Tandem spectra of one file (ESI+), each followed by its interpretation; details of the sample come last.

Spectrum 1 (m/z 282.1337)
86.0599 1 C4H8NO+
149.0964 2 C10H13O+
150.1231 1
151.0751 3 C9H11O2+
178.0863 2 C10H12NO2+
191.1062 3 C12H15O2+
194.1182 2
220.0992 1
222.1134 2
223.0725 1
224.0911 6 C11H14NO4+
236.0916 1 C12H14NO4+
236.1270 14 C13H18NO3+
237.0873 1
238.0735 2
240.1229 2 C12H18NO4+
246.0759 1
254.0840 1
264.0500 1
264.0847 4
264.1201 3
282.1339 100 C14H20NO5+ precursor
Call: Ion C14H20NO5+, likely [M+H]+ of C14H19NO5; structure open. This scan alone may not settle the call. Observed at 52 s.
Candidates for C14H19NO5 [M+H]+, with the chance of each: CC(=O)CC(C)NC(Cc1ccc(O)c(O)c1)C(=O)O 0.15; other 0.85

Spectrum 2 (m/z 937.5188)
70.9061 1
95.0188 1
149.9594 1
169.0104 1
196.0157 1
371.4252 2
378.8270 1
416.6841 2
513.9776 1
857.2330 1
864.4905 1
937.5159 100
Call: Ion formula probably C42H81O22+. Another ion of the same compound would help confirm this. Observed at 264 s.

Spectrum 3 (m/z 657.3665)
89.0595 2 C4H9O2+
133.0852 2
169.1338 1
181.0960 2
197.1283 2
199.1074 2
229.1555 1
247.1634 2
280.1645 4
284.1967 1
294.1804 5 C17H26O4+•
298.1757 4 C16H26O5+•
312.1907 2 C17H28O5+•
316.2080 1
349.1821 1 C14H30NaO8+
377.2187 1
383.2646 1
393.2504 2
410.4527 1
411.2598 1
508.3125 1
657.3644 100 C28H58NaO15+ precursor
Call: [M+Na]+ of C28H58O15; best candidate, uncertain: HO-PEG14-OH, OCCOCCOCCOCCOCCOCCOCCOCCOCCOCCOCCOCCOCCOCCO. Class: Organooxygen compounds. Another ion of the same compound would help confirm this. Observed at 295 s.

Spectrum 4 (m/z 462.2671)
126.0215 23 C2H8NO3S+
159.1162 6 C12H15+
199.1477 7 C15H19+
208.0631 18 C7H14NO4S+
209.1319 11 C16H17+
211.1479 3
213.1632 9 C16H21+
223.0619 3
225.1629 3
227.1426 15 C16H19O+
227.1786 11 C17H23+
229.1577 3
237.1640 3
241.1940 9 C18H25+
295.2409 5 C22H31+
309.2559 5 C23H33+
319.2410 35 C24H31+
337.2516 88 C24H33O+
352.1570 3
444.2029 4
462.2681 100 C26H40NO4S+ precursor
Call: Ion formula probably C26H40NO4S+. Observed at 340 s.

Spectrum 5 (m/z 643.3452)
71.0120 4
80.0365 4
109.8609 4
157.0094 4
174.0543 5 C10H8NO2+
179.8856 4
185.9178 4
261.1311 6 C11H18N4NaO2+
299.8018 4
312.2456 4
333.1659 100
564.9200 4
611.3303 4
643.3402 21 C35H48N4NaO6+ precursor
Call: Ion formula probably C35H48N4NaO6+. Another ion of the same compound would help confirm this. Observed at 472 s.

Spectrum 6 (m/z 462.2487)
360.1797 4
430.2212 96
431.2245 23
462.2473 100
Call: Mass differences fit CH4O to 430.2212. Candidate ion formulas, none certain: C25H36NO7+, score 0.44. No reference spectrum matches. Observed at 477 s.

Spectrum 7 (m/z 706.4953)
67.0538 4
71.0487 22 C4H7O+
81.0694 11 C6H9+
87.0435 35 C4H7O2+
89.0591 97 C4H9O2+
97.1001 3
104.1064 7
107.0697 8 C4H11O3+
113.0587 4
117.0896 3
123.1163 14 C9H15+
129.1265 3
130.0849 5
131.0695 13 C6H11O3+
132.1007 3
133.0853 100
155.1423 81 C10H19O+
175.0960 9 C8H15O4+
177.1117 20 C8H17O4+
184.0720 4
291.1581 5 C17H23O4+
578.3589 7
Call: Ion formula probably C33H72NO14+. Observed at 506 s.
Candidates for C33H68O14 [M+NH4]+, with the chance of each: CCCCCCCOCCOCCOCCOCCOCCOCCOCCOCCOCCOCCOCCOCCOCCO (in silico) 0.20; other 0.80

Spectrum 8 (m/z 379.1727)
109.0647 4 C7H9O+
109.1004 3
119.0846 3
123.1166 3
149.0960 4
157.1008 5 C12H13+
159.1162 4 C12H15+
161.0959 3
165.0895 3
171.1163 4 C13H15+
173.1322 3
177.0900 3
217.1217 3
229.1221 3
319.1899 3
323.1091 100 C14H20NaO7+
323.1420 3
333.1819 3
347.1825 6
360.9811 6
361.2044 4
379.1740 25 C18H28NaO7+ precursor
Call: Ion formula probably C18H28NaO7+. Another ion of the same compound would help confirm this. Observed at 511 s.

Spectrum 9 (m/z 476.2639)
360.1787 5 C20H26NO5+
444.2360 100 C25H34NO6+
445.2392 12
476.2626 92 C26H38NO7+ precursor
Call: Ion formula probably C26H38NO7+. Observed at 531 s.

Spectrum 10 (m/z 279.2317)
67.0537 8 C5H7+
81.0693 22 C6H9+
95.0848 34 C7H11+
109.1004 25 C8H13+
121.1004 10 C9H13+
123.1162 19 C9H15+
133.1006 6
135.1160 9 C10H15+
137.1318 15 C10H17+
147.1161 6 C11H15+
149.0954 7 C10H13O+
149.1319 7 C11H17+
151.1472 7 C11H19+
163.1108 6 C11H15O+
173.1316 8
177.1270 6 C12H17O+
195.1370 7 C12H19O2+
209.1522 7 C13H21O2+
221.1165 8
243.2095 6 C18H27+
261.2202 16 C18H29O+
279.2305 100 C18H31O2+ precursor
Call: Composition C18H31O2+; not identified further. Observed at 535 s.

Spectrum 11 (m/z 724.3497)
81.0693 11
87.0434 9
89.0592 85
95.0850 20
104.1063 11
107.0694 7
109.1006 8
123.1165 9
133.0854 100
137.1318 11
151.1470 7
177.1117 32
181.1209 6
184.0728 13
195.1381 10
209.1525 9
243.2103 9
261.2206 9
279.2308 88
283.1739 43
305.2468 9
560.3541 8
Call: Candidate ion formulas, none certain: C31H54N3O16+, score 0.74; C29H59NO17P+, score 0.20. The first would be C31H53N3O16 as [M+H]+. Assuming C31H54N3O16+: assigned ions: 305.2468 C20H33O2+, 283.1739 C12H27O7+, 279.2308 C18H31O2+, 261.2206 C18H29O+, 243.2103 C18H27+, 209.1525 C13H21O2+, 181.1209 C11H17O2+, 177.1117 C8H17O4+, 151.1470 C11H19+, 137.1318 C10H17+, 123.1165 C9H15+, 109.1006 C8H13+, 107.0694 C4H11O3+, 104.1063 C5H14NO+, 95.0850 C7H11+, 89.0592 C4H9O2+, 87.0434 C4H7O2+, 81.0693 C6H9+. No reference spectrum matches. Observed at 552 s.

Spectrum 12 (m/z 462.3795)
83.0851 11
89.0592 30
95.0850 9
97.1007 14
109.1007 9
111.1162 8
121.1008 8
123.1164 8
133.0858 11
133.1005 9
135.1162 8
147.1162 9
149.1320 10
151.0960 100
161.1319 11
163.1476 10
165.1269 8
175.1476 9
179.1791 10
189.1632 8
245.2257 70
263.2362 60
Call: Candidate ion formulas, none certain: C25H52NO6+, score 0.52. The first would be C25H48O6 as [M+NH4]+. Assuming C25H52NO6+: main product ions: 245.2257 C18H29+, 189.1632 C14H21+, 179.1791 C13H23+, 175.1476 C13H19+, 165.1269 C11H17O+, 163.1476 C12H19+, 161.1319 C12H17+, 151.0960 C6H15O4+, 149.1320 C11H17+, 147.1162 C11H15+, 135.1162 C10H15+, 123.1164 C9H15+, 121.1008 C9H13+, 111.1162 C8H15+, 109.1007 C8H13+, 97.1007 C7H13+, 95.0850 C7H11+, 83.0851 C6H11+. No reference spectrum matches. Observed at 621 s.

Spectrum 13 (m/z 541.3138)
333.1663 100 C17H26NaO5+
334.1696 16
541.3117 69 C30H46NaO7+ precursor
Call: Ion formula probably C30H46NaO7+. Observed at 622 s.

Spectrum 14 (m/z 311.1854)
79.9010 4
93.0692 4 C7H9+
123.1056 4
129.0435 4
130.8576 5
142.9251 4
180.1543 4
209.1167 59 C12H17O3+
236.1368 5
237.1112 100 C13H17O4+
253.8111 5
255.1225 18 C13H19O5+
261.1150 4
265.0869 4
283.1717 8
293.1759 8
Call: Ion formula probably C17H27O5+. This spectrum alone may not be enough to confirm it. Observed at 906 s.

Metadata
Source given for the study: environmental samples
Instrument: LTQ Orbitrap Elite
Study design: Coastal water and aerosol were sampled near a polluted river mouth and a reference pier to test whether coastal water pollution transfers to the air in sea spray aerosol. Non-targeted LC-MS/MS profiled dissolved organic matter in water and aerosol extracts from several sites.
This injection: method: LC-MS/MS positive mode, LTQ Orbitrap Elite; setting: surf zone; latitude and longitude as deposited: 32.87 N, 117.26 W; extract: PPL solid-phase extraction; material: seawater or river water
Title: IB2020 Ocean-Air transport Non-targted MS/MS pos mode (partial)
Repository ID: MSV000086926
